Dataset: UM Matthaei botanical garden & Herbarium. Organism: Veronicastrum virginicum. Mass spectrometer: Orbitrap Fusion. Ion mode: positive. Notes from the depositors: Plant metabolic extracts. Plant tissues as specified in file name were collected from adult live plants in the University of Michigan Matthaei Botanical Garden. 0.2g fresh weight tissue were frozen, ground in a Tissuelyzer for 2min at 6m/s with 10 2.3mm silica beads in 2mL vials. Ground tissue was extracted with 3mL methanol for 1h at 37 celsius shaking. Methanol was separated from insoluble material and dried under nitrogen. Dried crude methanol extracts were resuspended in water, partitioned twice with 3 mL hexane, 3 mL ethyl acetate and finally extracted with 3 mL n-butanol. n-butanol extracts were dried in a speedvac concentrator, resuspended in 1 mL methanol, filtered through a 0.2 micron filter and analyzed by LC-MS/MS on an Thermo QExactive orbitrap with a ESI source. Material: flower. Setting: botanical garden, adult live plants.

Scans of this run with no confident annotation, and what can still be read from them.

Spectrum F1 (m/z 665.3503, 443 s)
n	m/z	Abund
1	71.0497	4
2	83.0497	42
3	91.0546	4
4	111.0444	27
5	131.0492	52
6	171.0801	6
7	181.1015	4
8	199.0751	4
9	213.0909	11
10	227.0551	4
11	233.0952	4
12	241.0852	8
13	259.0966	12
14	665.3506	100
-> Likely formula C33H54O12 ([M+Na]+, ion C33H54NaO12+).
Peaks: 71.0497: C4H7O+; 83.0497: C5H7O+; 91.0546: C7H7+; 111.0444: C6H7O2+; 171.0801: C12H11O+; 181.1015: C14H13+; 199.0751: C13H11O2+; 213.0909: C14H13O2+; 227.0551: C10H11O6+; 259.0966: C15H15O4+; 665.3506: C33H54NaO12+ (precursor)

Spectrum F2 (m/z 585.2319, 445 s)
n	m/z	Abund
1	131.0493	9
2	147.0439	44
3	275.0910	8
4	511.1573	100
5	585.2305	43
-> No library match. Ranked ion formulas (unconfirmed): C29H38NaO11+ (100% of fragment height).

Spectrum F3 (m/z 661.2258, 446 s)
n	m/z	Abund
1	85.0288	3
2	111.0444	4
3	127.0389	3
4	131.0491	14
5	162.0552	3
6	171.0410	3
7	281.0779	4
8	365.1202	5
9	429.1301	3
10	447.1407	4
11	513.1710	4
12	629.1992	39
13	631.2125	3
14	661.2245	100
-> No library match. Formula: undetermined. Precursor loses CH4O to 629.1992. By mass alone: 111.0444 C6H7O2+, 85.0288 C4H5O2+.
